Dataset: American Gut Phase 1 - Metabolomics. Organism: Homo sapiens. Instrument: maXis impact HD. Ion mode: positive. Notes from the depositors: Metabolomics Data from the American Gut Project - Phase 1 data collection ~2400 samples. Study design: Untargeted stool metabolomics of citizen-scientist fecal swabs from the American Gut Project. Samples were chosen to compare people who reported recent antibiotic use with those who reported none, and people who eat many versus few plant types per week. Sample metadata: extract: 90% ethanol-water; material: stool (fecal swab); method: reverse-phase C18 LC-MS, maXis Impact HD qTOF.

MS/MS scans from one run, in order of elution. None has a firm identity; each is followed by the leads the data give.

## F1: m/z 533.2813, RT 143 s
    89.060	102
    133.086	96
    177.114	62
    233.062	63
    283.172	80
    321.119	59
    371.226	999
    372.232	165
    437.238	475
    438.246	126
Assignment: Tentative composition C22H45O14+. This ion alone may not settle the call.

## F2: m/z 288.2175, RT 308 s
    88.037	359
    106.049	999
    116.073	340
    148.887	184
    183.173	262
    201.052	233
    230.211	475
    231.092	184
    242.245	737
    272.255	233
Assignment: Tentative composition C15H30NO4+.

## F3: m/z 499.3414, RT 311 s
    109.100	348 "C8H13+"
    111.081	286 "C7H11O+"
    173.133	367 "C13H17+"
    207.173	325
    233.156	556
    247.171	307
    435.323	320
    453.337	999 "C30H45O3+ loss of CH2O2"
    481.331	836 "C31H45O4+ loss of H2O"
    499.342	412 "precursor"
Assignment: Ion C31H47O5+, likely [M+H]+ of C31H46O5; structure open. A better scan would help confirm this.

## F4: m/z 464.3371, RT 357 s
    95.086	165 "C7H11+"
    119.046	225
    136.076	707 "C8H10NO+"
    165.057	214 "C12H7N+•"
    166.062	173 "C9H10O3+•"
    182.081	999 "C9H12NO3+"
    297.244	168 "C21H31N+•"
    424.280	240
    446.328	798 "C27H44NO4+ loss of H2O"
    448.323	152
Assignment: Ion C27H46NO5+, likely [M+H]+ of C27H45NO5; structure open.
Candidates for C27H45NO5 [M+H]+, with the chance of each: CCCCCCCCCCCCCCCC(O)CC(=O)NC(Cc1ccc(O)cc1)C(=O)O (in silico) (0.11) | CCCCCCCC(O)CCCCCCCCCC(=O)NC(Cc1ccc(O)cc1)C(=O)O (in silico) (0.07) | something else (0.82)

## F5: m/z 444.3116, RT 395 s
    95.085	56 "C7H11+"
    123.044	105 "C7H7O2+"
    136.077	641 "C8H10NO+"
    147.044	89 "C9H7O2+"
    147.116	45 "C11H15+"
    165.056	256
    175.146	54
    182.082	999 "C9H12NO3+"
    183.082	83
    444.312	206 "precursor"
Assignment: Tentatively the lipid FA 18:2 amide of tyrosine (C27H41NO4, [M+H]+). A better scan would help confirm this.

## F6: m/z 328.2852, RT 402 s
    89.063	116
    95.087	78
    109.093	63
    111.117	78 "C8H15+"
    118.086	999 "C5H12NO2+"
    118.841	52
    211.214	66
    232.176	55
    282.277	95
    328.288	210 "precursor"
Assignment: [M+H]+ of C19H37NO3; a weak lead is Val-C14:0, CCCCCCCCCCCCCC(=O)NC(C(=O)O)C(C)C or something close to it.

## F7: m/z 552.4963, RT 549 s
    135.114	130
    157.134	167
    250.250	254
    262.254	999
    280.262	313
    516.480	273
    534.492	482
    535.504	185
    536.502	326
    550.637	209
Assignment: Small ions: 157.134 C8H17N2O+.
